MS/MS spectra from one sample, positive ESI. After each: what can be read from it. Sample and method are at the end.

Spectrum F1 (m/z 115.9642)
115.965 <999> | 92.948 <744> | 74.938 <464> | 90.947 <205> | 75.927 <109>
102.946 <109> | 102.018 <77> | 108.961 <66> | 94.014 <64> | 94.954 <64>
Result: Likely inorganic or metal-containing ion. Eluted at 604 s.

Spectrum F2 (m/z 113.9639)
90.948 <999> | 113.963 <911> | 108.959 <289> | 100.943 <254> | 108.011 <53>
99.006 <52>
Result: Likely inorganic or metal-containing ion. Eluted at 607 s.

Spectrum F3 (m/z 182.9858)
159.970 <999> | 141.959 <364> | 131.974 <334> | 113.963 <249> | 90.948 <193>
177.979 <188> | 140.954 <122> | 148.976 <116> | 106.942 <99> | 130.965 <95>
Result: Likely inorganic or metal-containing ion. Eluted at 608 s.

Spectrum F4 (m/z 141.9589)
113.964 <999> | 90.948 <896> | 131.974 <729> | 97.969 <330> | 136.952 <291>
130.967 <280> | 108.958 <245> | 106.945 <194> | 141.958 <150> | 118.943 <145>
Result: Likely inorganic or metal-containing ion. Eluted at 611 s.

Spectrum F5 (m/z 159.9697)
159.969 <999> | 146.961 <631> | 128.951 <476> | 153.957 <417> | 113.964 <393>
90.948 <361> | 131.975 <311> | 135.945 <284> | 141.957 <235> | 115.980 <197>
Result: Likely inorganic or metal-containing ion. Eluted at 613 s.

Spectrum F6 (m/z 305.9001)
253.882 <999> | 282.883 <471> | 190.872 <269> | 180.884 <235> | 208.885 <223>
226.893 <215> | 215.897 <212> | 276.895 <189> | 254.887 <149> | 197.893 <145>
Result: Likely inorganic or metal-containing ion. Eluted at 613 s.

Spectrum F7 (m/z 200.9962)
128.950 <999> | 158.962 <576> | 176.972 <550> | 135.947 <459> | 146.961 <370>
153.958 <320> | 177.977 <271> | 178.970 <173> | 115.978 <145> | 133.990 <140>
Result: Likely inorganic or metal-containing ion. Eluted at 616 s.

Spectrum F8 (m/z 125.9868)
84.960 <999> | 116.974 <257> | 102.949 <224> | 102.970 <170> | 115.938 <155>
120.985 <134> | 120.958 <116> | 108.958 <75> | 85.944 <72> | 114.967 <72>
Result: Likely inorganic or metal-containing ion. Eluted at 618 s.

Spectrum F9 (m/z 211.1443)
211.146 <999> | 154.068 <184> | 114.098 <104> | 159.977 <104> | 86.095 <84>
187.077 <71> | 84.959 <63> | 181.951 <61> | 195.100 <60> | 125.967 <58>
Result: Best ion formula, uncertain: C11H19N2O2+. This scan alone may not settle the call. Eluted at 623 s.

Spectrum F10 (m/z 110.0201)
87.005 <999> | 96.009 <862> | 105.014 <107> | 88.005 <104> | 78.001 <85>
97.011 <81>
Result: Probably not a sample metabolite as such: magnesium adduct ion, MgC2H4N3O+. This scan alone may not settle the call. Eluted at 631 s.

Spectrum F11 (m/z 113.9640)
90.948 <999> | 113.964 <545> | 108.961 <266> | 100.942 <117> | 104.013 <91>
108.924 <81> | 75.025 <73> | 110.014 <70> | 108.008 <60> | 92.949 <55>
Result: Probably not a sample metabolite as such: iron adduct ion, FeC2H4NO+. Eluted at 640 s.

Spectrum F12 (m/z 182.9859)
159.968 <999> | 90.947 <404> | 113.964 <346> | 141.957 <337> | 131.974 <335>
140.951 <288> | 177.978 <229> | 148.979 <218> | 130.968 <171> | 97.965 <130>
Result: Likely inorganic or metal-containing ion. Eluted at 642 s.

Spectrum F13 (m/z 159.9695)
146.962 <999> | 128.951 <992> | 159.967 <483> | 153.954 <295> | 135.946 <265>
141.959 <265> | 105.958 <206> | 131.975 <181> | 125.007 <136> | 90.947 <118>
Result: Likely inorganic or metal-containing ion. This scan alone may not settle the call. Eluted at 647 s.

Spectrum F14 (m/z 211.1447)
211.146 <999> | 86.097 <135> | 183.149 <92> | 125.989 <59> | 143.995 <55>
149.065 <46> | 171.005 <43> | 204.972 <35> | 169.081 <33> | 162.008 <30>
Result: Likely formula C11H18N2O2 ([M+H]+, ion C11H19N2O2+). Eluted at 655 s.

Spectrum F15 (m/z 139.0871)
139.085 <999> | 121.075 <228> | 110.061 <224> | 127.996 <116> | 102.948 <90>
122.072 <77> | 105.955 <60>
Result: Likely formula C7H10N2O ([M+H]+, ion C7H11N2O+). Eluted at 665 s.
Annotated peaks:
  110.061 C6H8NO+ (CH3N lost)
  121.075 C7H9N2+ (H2O lost)
  139.085 C7H11N2O+ (precursor)
Ranked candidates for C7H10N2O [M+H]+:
  2,3,3a,5-tetrahydro-1H-oxepino[3,2-c]pyrazole, C1=CCOC2CNNC2=C1 (0.09)
  2,3,3a,4-tetrahydro-1H-indazol-4-ol, OC1C=CC=C2NNCC21 (0.06)
  1,2,3,3a,4,7a-hexahydroindazol-7-one, O=C1C=CCC2CNNC12 (0.05)
  2-(pyridin-2-ylamino)ethanol, OCCNc1ccccn1 (0.03)
  not listed (0.77)

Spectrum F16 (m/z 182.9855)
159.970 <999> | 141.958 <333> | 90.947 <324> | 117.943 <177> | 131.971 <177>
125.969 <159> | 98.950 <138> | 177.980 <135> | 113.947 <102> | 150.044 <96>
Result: Likely inorganic or metal-containing ion. This scan alone may not settle the call. Eluted at 682 s.

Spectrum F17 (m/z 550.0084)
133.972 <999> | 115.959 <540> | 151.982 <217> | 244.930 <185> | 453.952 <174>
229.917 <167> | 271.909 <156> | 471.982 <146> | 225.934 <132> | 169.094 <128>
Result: Likely inorganic or metal-containing ion. This scan alone may not settle the call. Eluted at 684 s.

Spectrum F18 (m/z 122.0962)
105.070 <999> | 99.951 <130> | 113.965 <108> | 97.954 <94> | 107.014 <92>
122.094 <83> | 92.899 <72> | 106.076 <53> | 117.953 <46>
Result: Ion formula C8H12N+; adduct and structure open. This scan alone may not settle the call. Eluted at 685 s.
Annotated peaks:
  105.070 C8H9+ (NH3 lost)

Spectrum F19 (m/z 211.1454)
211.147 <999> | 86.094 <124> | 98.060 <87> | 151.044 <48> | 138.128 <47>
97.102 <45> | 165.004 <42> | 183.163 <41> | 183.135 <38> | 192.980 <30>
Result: Low-mass fragments fit 138.128 C9H16N+, 97.102 C7H13+. No formula scored well. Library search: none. Eluted at 686 s.

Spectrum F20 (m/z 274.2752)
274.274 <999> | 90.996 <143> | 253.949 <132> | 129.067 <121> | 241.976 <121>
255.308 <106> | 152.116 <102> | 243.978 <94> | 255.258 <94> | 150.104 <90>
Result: Best ion formula, uncertain: C16H36NO2+. This scan alone may not settle the call. Eluted at 691 s.

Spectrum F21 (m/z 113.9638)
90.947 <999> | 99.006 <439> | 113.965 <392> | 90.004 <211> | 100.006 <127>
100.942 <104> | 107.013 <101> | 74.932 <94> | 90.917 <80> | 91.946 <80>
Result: Probably not a sample metabolite as such: iron adduct ion, FeC2H4NO+. This scan alone may not settle the call. Eluted at 693 s.

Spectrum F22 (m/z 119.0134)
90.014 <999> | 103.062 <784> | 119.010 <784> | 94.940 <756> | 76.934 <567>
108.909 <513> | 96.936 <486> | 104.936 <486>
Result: Likely inorganic or metal-containing ion. This scan alone may not settle the call. Eluted at 694 s.

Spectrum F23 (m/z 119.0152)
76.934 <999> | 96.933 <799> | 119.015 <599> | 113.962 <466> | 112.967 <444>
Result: Likely inorganic or metal-containing ion. This scan alone may not settle the call. Eluted at 699 s.

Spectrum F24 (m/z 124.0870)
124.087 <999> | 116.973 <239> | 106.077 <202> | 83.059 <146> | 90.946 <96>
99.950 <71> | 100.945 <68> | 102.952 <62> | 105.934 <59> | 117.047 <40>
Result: Ion formula C6H10N3+; adduct and structure open. This scan alone may not settle the call. Eluted at 699 s.

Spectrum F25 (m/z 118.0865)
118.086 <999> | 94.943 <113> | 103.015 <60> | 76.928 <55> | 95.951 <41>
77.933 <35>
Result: Best ion formula, uncertain: C5H12NO2+. Eluted at 702 s.

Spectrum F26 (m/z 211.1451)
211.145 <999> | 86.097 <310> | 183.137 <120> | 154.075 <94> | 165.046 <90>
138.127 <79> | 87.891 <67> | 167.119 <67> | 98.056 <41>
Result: Best ion formula, uncertain: C11H19N2O2+. Eluted at 719 s.
Annotated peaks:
  86.097 C5H12N+
  138.127 C9H16N+ (C2H3NO2 lost)
  167.119 C9H15N2O+ (C2H4O lost)
  211.145 C11H19N2O2+ (precursor)

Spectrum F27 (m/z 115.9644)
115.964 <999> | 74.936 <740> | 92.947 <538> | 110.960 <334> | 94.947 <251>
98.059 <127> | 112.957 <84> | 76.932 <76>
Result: Likely inorganic or metal-containing ion. Eluted at 721 s.

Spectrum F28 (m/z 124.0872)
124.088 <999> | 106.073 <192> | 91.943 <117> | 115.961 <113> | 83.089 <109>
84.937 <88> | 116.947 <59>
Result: Best ion formula, uncertain: C6H10N3+. This scan alone may not settle the call. Eluted at 733 s.

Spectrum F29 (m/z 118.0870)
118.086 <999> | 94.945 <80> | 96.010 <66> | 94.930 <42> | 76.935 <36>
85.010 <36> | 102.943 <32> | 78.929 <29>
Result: Best ion formula, uncertain: C5H12NO2+. Eluted at 735 s.

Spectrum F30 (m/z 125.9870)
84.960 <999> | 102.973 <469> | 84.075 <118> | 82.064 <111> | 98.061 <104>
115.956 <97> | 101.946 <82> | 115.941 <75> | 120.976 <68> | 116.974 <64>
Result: Likely inorganic or metal-containing ion. Eluted at 743 s.

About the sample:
Organism or sample type: Citrobacter freundii
Mass spectrometer: maXis 4G
Preparation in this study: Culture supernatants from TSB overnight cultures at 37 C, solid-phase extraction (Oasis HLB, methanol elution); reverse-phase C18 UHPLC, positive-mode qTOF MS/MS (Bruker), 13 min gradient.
Material: culture supernatant
Medium: tryptic soy broth
Extract: solid-phase extraction, methanol eluate
Study: AMG Bloom Attack
MassIVE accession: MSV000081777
